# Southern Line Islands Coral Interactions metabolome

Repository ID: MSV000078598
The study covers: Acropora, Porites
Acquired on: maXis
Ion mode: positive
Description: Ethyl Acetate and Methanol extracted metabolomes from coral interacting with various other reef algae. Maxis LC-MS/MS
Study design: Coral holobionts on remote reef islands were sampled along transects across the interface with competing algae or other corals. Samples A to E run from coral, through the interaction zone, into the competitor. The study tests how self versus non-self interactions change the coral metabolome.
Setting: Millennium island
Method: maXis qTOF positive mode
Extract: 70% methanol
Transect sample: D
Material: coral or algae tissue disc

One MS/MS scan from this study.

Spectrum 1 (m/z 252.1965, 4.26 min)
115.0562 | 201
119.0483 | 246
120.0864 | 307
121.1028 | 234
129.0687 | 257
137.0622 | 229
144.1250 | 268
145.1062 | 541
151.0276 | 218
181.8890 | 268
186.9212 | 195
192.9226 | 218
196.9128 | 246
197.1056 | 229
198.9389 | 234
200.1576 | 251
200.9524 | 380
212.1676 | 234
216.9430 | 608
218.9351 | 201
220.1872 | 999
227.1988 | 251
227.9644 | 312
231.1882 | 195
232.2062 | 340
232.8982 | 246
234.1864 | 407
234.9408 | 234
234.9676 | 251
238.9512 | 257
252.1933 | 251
Best ion formula, uncertain: C15H26NO2+. Much of the strong signal is not assigned to this ion.
